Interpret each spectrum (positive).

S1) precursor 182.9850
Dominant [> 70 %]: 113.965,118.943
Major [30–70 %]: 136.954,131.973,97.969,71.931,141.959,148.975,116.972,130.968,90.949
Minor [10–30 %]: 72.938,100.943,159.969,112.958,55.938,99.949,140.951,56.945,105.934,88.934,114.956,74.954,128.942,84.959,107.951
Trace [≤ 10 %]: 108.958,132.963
Likely inorganic or metal-containing ion. Retention 13.3 min.

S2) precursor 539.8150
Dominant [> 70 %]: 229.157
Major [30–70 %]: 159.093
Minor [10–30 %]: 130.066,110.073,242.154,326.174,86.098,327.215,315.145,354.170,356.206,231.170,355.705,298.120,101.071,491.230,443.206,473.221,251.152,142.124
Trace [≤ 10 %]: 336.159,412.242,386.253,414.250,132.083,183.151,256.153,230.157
By mass alone: 130.066 C9H8N+, 101.071 C4H9N2O+. Retention 4.6 min.

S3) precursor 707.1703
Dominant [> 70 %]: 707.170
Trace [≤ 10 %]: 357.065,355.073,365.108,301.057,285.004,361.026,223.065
Likely siloxane background ion. This scan alone may not settle the call. Retention 10.0 min.

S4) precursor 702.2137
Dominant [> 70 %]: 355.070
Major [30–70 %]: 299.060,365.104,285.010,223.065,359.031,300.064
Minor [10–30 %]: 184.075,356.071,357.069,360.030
Likely siloxane background ion. Retention 10.0 min.

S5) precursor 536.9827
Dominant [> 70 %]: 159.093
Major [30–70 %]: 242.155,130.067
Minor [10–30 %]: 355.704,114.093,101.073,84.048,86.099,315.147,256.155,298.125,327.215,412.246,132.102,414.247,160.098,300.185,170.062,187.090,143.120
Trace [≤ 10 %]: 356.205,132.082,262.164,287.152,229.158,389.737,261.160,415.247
By mass alone: 132.102 C6H14NO2+, 132.082 C9H10N+. Retention 4.6 min.

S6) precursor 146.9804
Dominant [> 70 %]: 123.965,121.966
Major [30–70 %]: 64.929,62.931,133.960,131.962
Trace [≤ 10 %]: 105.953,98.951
Likely inorganic or metal-containing ion. Retention 13.1 min.

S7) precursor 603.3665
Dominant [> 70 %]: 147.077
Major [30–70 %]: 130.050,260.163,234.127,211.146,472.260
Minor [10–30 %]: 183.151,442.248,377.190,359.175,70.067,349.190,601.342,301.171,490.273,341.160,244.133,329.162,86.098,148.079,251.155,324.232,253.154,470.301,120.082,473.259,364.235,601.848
By mass alone: 147.077 C5H11N2O3+, 130.050 C5H8NO3+. Retention 4.7 min.

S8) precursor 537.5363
Dominant [> 70 %]: 282.280 [C18H36NO+]
Minor [10–30 %]: 283.283,299.305 [C18H39N2O+],281.295 [C18H37N2+]
Trace [≤ 10 %]: 300.311,537.535 [C34H69N2O2+ (precursor)]
[M+H]+ of C34H68N2O2; a weak lead is N-[2-(hexadecanoylamino)ethyl]hexadecanamide, CCCCCCCCCCCCCCCC(=O)NCCNC(=O)CCCCCCCCCCCCCCC or something close to it. Likely class: Fatty Acyls. Retention 12.0 min.
Possible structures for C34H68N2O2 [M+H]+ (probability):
- N-[2-(hexadecanoylamino)ethyl]hexadecanamide, CCCCCCCCCCCCCCCC(=O)NCCNC(=O)CCCCCCCCCCCCCCC: 68%
- other: 32%

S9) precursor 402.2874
Dominant [> 70 %]: 286.202 [C15H28NO4+]
Minor [10–30 %]: 230.140 [C11H20NO4+],287.205
Trace [≤ 10 %]: 172.135 [C9H18NO2+],402.292,231.146,102.057,174.078,158.119
[M+H]+ of C21H39NO6; best candidate, uncertain: butyl 3-[bis(3-butoxy-3-oxopropyl)amino]propanoate, CCCCOC(=O)CCN(CCC(=O)OCCCC)CCC(=O)OCCCC. Retention 6.2 min.
Possible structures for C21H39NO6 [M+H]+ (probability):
- butyl 3-[bis(3-butoxy-3-oxopropyl)amino]propanoate, CCCCOC(=O)CCN(CCC(=O)OCCCC)CCC(=O)OCCCC: 54%
- CC(C)COC(=O)CCN(CCC(=O)OCC(C)C)CCC(=O)OCC(C)C: 9%
- other: 37%

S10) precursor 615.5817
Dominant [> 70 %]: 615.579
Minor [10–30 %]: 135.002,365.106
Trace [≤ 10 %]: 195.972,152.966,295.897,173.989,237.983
Likely inorganic or metal-containing ion. This scan alone may not settle the call. Retention 11.8 min.

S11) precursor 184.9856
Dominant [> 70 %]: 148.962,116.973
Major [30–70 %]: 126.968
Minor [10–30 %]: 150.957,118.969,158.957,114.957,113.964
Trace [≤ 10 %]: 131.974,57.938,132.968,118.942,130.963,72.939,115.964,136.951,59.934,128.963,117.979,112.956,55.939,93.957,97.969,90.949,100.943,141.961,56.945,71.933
Likely inorganic or metal-containing ion. Retention 13.2 min.

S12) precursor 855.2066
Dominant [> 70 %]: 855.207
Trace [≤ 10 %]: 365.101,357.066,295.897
Likely siloxane background ion. This scan alone may not settle the call. Retention 10.9 min.

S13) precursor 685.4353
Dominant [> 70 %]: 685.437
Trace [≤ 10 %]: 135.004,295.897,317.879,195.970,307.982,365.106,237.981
The ion is C42H63NaO4P+. This ion alone may not settle the call. Retention 11.7 min.

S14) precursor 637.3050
Dominant [> 70 %]: 581.242 [C29H43O8P2+]
Major [30–70 %]: 393.086 [C15H23O8P2+],337.024 [C11H15O8P2+],525.182 [C25H35O8P2+],582.245
Minor [10–30 %]: 637.307 [C33H51O8P2+ (precursor)],394.089,526.185
Trace [≤ 10 %]: 469.115,583.256,147.115,338.026,295.110 [C15H20O4P+],581.180,260.988,239.046
Best ion formula, uncertain: C33H51O8P2+. Retention 8.7 min.
Possible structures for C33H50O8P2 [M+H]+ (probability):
- CC(C)(C)c1ccc(OP2(=O)OCC3(CO2)COP(=O)(Oc2ccc(C(C)(C)C)cc2C(C)(C)C)OC3)c(C(C)(C)C)c1: 47%
- other: 53%

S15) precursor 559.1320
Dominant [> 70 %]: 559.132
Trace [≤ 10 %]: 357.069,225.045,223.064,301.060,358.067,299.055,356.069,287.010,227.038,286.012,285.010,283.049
Likely siloxane background ion. This scan alone may not settle the call. Retention 8.9 min.

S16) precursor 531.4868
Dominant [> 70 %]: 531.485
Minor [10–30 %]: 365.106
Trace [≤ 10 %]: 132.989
The ion is C32H64N2NaO2+. This ion alone may not settle the call. Retention 11.1 min.

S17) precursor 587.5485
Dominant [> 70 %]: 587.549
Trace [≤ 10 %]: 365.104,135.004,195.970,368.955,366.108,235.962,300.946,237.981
Likely inorganic or metal-containing ion. This scan alone may not settle the call. Retention 13.0 min.

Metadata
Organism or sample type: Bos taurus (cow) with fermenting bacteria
MS platform: maXis
Method: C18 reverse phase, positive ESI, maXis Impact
Material: yogurt
Extract: ethanol-water (19:1)
Brand: Sun Valley Dairy
Data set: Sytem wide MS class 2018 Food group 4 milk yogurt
Keywords: yogurt, milk, food, GFOP
